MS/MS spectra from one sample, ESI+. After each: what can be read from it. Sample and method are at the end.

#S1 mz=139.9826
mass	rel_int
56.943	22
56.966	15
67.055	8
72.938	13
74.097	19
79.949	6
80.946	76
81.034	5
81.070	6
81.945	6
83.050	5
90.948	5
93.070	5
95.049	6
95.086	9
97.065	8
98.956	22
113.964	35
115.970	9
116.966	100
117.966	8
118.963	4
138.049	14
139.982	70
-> Likely inorganic or metal-containing ion. Estimated probability 0.80. Retention 125 s.

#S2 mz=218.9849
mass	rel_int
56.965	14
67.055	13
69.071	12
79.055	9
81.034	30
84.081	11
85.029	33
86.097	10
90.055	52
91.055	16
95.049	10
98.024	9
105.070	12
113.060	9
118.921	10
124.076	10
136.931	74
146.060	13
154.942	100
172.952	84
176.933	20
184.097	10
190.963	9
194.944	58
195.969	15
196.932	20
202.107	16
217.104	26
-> Likely inorganic or metal-containing ion. Estimated probability 0.80. Retention 125 s.

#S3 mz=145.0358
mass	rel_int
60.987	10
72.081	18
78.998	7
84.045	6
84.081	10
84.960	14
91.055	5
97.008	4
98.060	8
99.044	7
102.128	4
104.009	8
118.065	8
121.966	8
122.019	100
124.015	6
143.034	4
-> By mass alone: 99.044 C5H7O2+, 84.045 C4H6NO+. Retention 125 s.

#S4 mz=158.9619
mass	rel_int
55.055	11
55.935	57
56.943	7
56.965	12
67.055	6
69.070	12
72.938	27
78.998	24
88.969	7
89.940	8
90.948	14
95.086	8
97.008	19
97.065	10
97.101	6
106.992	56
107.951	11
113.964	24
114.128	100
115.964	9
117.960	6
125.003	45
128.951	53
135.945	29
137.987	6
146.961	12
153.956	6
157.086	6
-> Likely inorganic or metal-containing ion. Estimated probability 0.80. Retention 126 s.

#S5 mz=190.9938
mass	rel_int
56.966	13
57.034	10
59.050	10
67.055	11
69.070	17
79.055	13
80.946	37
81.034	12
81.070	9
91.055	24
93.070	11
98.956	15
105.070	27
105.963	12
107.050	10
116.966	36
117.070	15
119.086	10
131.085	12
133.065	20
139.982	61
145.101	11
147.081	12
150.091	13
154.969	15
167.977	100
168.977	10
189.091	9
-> Likely inorganic or metal-containing ion. This scan alone may not settle the call. Estimated probability 0.75. Retention 127 s.

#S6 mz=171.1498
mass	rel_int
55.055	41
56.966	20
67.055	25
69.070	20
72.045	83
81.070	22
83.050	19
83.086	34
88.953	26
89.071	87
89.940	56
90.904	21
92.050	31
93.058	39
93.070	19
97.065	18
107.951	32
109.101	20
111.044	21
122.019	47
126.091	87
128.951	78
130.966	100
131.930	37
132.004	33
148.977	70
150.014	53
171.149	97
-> Neutral losses: C2H7N to 126.091. By mass alone: 89.071 C3H9N2O+, 72.045 C3H6NO+, 55.055 C4H7+. Retention 128 s.

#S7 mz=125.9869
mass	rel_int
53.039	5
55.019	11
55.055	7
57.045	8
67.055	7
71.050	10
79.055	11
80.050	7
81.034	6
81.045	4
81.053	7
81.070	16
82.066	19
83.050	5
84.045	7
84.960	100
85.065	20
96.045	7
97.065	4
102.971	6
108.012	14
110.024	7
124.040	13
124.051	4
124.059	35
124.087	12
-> Unknown. Retention 129 s.

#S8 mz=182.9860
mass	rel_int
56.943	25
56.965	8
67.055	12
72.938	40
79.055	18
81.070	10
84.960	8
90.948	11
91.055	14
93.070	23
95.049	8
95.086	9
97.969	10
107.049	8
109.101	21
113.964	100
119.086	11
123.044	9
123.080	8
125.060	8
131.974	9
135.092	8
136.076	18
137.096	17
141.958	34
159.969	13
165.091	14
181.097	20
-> Reads as iron adduct ion (FeC5H7N2O2+). Estimated probability 0.92. Retention 129 s.

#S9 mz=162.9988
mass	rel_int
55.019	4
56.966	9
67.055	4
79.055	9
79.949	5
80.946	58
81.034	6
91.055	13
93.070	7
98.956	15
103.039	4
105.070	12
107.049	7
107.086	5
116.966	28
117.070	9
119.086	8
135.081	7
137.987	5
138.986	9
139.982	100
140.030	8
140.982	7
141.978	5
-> Likely inorganic or metal-containing ion. This scan alone may not settle the call. Estimated probability 0.73. Retention 131 s.

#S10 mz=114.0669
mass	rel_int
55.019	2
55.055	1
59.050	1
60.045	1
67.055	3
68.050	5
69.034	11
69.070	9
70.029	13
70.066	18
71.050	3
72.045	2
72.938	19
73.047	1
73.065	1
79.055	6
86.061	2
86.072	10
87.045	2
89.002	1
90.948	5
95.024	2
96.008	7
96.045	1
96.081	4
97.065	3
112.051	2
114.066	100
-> Neutral losses: CO to 86.072. By mass alone: 70.066 C4H8N+, 70.029 C3H4NO+, 69.034 C4H5O+. Retention 133 s.

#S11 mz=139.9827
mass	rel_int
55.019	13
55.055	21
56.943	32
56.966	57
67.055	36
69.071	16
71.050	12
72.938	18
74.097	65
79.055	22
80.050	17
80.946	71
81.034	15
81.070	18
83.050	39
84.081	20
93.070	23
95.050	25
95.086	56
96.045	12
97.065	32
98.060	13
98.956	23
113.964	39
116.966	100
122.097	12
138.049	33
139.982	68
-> Likely inorganic or metal-containing ion. This scan alone may not settle the call. Estimated probability 0.78. Retention 135 s.

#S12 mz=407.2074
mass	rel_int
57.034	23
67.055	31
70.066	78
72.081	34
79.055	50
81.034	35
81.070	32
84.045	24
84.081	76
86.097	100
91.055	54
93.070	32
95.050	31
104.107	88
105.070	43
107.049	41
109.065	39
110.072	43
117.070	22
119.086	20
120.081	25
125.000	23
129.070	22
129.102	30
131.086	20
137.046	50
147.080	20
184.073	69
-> Candidate ion formulas, none certain: C23H27N4O3+ (score 0.42, explains 94%). By mass alone: 104.107 C5H14NO+, 86.097 C5H12N+, 70.066 C4H8N+. Retention 135 s.

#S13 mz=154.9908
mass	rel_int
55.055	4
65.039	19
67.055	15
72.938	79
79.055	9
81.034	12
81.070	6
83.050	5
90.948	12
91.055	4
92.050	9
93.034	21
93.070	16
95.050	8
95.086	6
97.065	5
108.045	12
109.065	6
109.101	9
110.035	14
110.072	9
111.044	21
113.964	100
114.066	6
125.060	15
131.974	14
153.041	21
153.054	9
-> Reads as iron adduct ion (FeC4H7N2O+). Estimated probability 0.94. Retention 136 s.

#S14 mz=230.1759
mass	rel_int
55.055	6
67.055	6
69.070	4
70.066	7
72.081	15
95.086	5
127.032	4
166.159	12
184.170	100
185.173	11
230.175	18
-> Fragments: 184.170 C11H22NO+, 166.159 C11H20N+, 72.081 C4H10N+. Ion C12H24NO3+, likely [M+H]+ of C12H23NO3; structure open. Estimated probability 0.83. Retention 136 s.

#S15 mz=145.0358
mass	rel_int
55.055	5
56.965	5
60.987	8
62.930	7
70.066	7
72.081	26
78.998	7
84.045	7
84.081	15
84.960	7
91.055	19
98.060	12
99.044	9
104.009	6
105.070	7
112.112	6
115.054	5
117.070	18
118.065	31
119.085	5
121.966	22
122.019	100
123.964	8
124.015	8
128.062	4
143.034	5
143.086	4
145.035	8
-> By mass alone: 99.044 C5H7O2+, 84.045 C4H6NO+. Retention 136 s.

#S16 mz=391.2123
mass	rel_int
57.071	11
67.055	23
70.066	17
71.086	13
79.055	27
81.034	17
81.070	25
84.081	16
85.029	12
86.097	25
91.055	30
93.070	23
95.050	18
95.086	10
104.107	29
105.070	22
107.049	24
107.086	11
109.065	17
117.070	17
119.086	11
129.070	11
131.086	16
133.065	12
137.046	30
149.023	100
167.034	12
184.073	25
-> By mass alone: 104.107 C5H14NO+, 91.055 C7H7+, 79.055 C6H7+. Retention 138 s.

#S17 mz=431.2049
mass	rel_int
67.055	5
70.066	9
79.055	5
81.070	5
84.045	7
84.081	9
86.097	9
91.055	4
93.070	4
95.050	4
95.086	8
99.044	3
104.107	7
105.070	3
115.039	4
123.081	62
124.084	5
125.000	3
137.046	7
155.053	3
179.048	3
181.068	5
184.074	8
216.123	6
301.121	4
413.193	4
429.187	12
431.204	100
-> By mass alone: 86.097 C5H12N+, 84.081 C5H10N+, 70.066 C4H8N+. Retention 140 s.

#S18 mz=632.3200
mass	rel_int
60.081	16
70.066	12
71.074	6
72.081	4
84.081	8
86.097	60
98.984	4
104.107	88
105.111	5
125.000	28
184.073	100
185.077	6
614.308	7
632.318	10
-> By mass alone: 104.107 C5H14NO+, 86.097 C5H12N+, 60.081 C3H10N+. Retention 140 s.

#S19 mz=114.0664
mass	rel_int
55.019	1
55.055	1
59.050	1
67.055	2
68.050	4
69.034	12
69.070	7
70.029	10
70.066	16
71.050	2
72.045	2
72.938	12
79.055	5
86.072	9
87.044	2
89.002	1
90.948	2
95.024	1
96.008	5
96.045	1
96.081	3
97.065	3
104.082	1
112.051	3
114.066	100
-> Composition C4H8N3O+; not identified further. This scan alone may not settle the call. Retention 144 s.

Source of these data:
Source: Mus musculus
MS platform: Q Exactive
Preparation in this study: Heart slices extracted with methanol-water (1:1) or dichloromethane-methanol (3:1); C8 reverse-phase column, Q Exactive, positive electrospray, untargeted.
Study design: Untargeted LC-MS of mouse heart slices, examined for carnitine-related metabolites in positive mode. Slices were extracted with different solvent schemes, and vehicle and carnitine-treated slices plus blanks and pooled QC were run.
This injection: latitude and longitude as deposited: 35.19 N, 97.44 W; extract: methanol-water (1:1); material: heart slices; method: C8 column, positive mode, Q Exactive
Title: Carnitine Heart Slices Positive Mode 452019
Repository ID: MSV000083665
